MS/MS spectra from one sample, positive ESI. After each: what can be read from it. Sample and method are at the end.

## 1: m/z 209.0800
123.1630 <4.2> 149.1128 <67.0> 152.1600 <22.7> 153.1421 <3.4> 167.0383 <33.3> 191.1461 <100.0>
Ion formula probably C11H13O4+. This scan alone may not settle the call. Much of the strong signal is not assigned to this ion. Observed at 5057 s.

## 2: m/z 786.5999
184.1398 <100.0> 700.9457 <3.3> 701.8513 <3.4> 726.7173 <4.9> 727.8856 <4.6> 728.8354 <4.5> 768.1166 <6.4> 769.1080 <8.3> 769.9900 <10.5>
Ion formula probably C44H85NO8P+. Much of the strong signal is not assigned to this ion. Observed at 5061 s.

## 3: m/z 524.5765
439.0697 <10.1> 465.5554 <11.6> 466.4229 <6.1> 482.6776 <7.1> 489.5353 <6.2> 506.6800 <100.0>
Likely inorganic or metal-containing ion. Observed at 5064 s.

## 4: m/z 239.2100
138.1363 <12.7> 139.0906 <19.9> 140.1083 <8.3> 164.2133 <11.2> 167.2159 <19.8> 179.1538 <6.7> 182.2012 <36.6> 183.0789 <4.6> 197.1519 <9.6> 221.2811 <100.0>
Ion formula C14H27N2O+; adduct and structure open. This scan alone may not settle the call. Much of the strong signal is not assigned to this ion. Observed at 5068 s.

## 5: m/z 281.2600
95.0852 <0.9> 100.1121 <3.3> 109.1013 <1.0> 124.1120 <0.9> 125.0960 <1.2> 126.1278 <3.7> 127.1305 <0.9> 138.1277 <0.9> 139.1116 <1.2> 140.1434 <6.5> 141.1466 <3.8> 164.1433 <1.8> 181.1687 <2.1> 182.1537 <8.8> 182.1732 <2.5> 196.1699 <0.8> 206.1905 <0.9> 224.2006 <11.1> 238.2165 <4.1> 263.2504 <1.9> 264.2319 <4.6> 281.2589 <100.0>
Likely formula C17H32N2O ([M+H]+, ion C17H33N2O+). Observed at 5068 s.
Peak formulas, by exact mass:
  m/z 95.0852 C7H11+
  m/z 100.1121 C6H14N+
  m/z 109.1013 C8H13+
  m/z 124.1120 C8H14N+
  m/z 125.0960 C8H13O+
  m/z 126.1278 C8H16N+
  m/z 138.1277 C9H16N+
  m/z 139.1116 C9H15O+
  m/z 140.1434 C9H18N+
  m/z 164.1433 C11H18N+
  m/z 182.1537 C11H20NO+
  m/z 196.1699 C12H22NO+
  m/z 206.1905 C14H24N+
  m/z 224.2006 C14H26NO+
  m/z 238.2165 C15H28NO+
  m/z 264.2319 C17H30NO+
  m/z 281.2589 C17H33N2O+ (precursor)

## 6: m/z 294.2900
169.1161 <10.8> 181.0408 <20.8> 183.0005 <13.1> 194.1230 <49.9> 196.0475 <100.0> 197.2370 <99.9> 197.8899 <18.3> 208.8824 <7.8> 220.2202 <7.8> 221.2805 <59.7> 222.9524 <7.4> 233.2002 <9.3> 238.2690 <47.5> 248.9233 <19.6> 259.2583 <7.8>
Ion formula C18H36N3+; adduct and structure open. This scan alone may not settle the call. Much of the strong signal is not assigned to this ion. Observed at 5070 s.

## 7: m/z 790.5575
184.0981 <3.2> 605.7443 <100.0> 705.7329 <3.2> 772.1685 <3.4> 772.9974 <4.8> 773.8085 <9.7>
Ion formula C42H81NO10P+; adduct and structure open. This scan alone may not settle the call. Much of the strong signal is not assigned to this ion. Observed at 5071 s.

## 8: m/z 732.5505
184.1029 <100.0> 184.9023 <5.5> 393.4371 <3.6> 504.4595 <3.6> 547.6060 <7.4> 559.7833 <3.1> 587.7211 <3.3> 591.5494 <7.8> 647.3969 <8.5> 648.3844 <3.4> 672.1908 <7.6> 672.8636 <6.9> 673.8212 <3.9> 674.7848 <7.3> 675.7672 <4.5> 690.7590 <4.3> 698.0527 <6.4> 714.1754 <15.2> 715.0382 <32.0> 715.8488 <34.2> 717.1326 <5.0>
Ion formula probably C40H79NO8P+. This scan alone may not settle the call. Observed at 5079 s.

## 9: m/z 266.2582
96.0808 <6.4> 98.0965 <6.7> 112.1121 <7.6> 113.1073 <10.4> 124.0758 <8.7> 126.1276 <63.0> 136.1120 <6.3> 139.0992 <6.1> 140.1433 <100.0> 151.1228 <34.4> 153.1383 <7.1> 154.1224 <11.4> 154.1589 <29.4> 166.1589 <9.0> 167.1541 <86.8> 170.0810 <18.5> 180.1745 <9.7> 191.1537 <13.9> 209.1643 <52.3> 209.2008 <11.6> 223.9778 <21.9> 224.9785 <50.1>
Small ions: 167.1541 C10H19N2+, 166.1589 C11H20N+, 154.1589 C10H20N+, 153.1383 C9H17N2+, 151.1228 C9H15N2+, 140.1433 C9H18N+, 136.1120 C9H14N+, 126.1276 C8H16N+, 113.1073 C6H13N2+, 112.1121 C7H14N+, 98.0965 C6H12N+, 96.0808 C6H10N+. Formula candidates: C16H32N3+, score 0.15. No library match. Observed at 5079 s.

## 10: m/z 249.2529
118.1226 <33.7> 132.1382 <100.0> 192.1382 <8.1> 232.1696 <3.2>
Small ions: 132.1382 C7H18NO+, 118.1226 C6H16NO+. No confident formula. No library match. Observed at 5083 s.

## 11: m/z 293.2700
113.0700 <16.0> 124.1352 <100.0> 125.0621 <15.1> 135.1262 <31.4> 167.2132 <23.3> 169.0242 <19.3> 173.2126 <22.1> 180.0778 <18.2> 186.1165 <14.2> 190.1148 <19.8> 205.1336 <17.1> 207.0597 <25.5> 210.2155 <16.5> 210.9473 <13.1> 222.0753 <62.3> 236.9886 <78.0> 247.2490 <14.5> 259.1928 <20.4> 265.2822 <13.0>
Ion formula C17H33N4+; adduct and structure open. This scan alone may not settle the call. Much of the strong signal is not assigned to this ion. Observed at 5095 s.

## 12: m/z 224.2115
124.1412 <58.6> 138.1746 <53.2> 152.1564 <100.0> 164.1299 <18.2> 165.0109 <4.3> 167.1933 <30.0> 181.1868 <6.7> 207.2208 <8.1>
Ion formula C13H26N3+; adduct and structure open. This scan alone may not settle the call. Much of the strong signal is not assigned to this ion. Observed at 5099 s.

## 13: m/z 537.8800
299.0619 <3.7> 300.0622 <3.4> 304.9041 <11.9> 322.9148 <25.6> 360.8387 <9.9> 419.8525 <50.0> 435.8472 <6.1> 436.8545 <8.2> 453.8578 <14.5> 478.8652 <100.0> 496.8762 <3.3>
Likely inorganic or metal-containing ion. Observed at 5099 s.

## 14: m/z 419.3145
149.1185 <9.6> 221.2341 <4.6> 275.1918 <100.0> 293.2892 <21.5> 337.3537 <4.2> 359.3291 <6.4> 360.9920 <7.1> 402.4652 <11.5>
Ion formula probably C26H43O4+. This scan alone may not settle the call. Much of the strong signal is not assigned to this ion. Observed at 5102 s.

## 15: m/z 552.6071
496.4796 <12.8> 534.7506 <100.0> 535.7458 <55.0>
Ion formula probably C37H78NO+. Observed at 5107 s.

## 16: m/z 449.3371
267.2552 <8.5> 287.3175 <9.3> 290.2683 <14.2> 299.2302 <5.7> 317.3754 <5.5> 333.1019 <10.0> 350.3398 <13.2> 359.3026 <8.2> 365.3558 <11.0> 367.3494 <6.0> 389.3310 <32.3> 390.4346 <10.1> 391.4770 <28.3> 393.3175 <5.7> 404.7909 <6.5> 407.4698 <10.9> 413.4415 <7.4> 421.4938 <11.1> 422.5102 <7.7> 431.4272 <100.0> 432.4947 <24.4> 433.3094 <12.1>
Ion formula probably C26H45N2O4+. This scan alone may not settle the call. Observed at 5108 s.

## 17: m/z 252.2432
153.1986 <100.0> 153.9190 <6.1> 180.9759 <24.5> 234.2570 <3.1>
Ion formula C15H30N3+; adduct and structure open. This scan alone may not settle the call. Much of the strong signal is not assigned to this ion. Observed at 5110 s.

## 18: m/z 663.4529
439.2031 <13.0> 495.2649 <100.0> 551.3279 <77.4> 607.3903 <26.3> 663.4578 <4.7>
Likely Tris(2,4-di-tert-butylphenyl)phosphate, CC(C)(C)c1ccc(OP(=O)(Oc2ccc(C(C)(C)C)cc2C(C)(C)C)Oc2ccc(C(C)(C)C)cc2C(C)(C)C)c(C(C)(C)C)c1 (C42H63O4P, [M+H]+). Class: Organic phosphoric acids and derivatives. Observed at 5110 s.
Structure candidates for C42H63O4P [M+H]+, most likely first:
  Tris(2,4-di-tert-butylphenyl)phosphate, CC(C)(C)c1ccc(OP(=O)(Oc2ccc(C(C)(C)C)cc2C(C)(C)C)Oc2ccc(C(C)(C)C)cc2C(C)(C)C)c(C(C)(C)C)c1 (0.80)
  tris(3,5-ditert-butylphenyl) phosphate, CC(C)(C)c1cc(OP(=O)(Oc2cc(C(C)(C)C)cc(C(C)(C)C)c2)Oc2cc(C(C)(C)C)cc(C(C)(C)C)c2)cc(C(C)(C)C)c1 (0.04)
  something else (0.16)
Peak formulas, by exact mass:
  m/z 439.2031 C26H32O4P+
  m/z 495.2649 C30H40O4P+
  m/z 551.3279 C34H48O4P+
  m/z 607.3903 C38H56O4P+
  m/z 663.4578 C42H64O4P+ (precursor)

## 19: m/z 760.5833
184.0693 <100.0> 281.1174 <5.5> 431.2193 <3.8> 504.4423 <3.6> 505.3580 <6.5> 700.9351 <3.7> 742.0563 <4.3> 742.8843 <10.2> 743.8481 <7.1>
Ion formula C42H83NO8P+; adduct and structure open. Observed at 5112 s.

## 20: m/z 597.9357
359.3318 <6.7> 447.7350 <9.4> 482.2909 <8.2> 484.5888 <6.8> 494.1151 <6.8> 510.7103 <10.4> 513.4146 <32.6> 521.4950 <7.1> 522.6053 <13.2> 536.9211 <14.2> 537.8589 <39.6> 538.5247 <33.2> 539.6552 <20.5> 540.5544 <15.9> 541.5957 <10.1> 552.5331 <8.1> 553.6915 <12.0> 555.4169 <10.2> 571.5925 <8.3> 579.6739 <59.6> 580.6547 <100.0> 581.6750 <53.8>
Likely inorganic or metal-containing ion. Observed at 5119 s.

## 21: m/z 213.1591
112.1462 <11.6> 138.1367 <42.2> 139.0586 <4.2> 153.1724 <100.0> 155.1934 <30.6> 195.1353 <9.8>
Ion formula C11H21N2O2+; adduct and structure open. This scan alone may not settle the call. Much of the strong signal is not assigned to this ion. Observed at 5122 s.

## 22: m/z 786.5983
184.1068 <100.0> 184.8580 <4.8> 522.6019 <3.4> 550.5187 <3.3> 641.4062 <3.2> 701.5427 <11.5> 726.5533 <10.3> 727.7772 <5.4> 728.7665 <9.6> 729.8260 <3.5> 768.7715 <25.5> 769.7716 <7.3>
Ion formula probably C44H85NO8P+. Observed at 5125 s.

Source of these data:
Organism or sample type: Homo sapiens
Mass spectrometer: LTQ Orbitrap Velos
Sample: method: lipidomics LC-MS/MS positive mode, HSS T3 column, LTQ Orbitrap Velos; time: 0 h; material: primary human airway epithelial cells; treatment: icMERS-CoV infection
Study: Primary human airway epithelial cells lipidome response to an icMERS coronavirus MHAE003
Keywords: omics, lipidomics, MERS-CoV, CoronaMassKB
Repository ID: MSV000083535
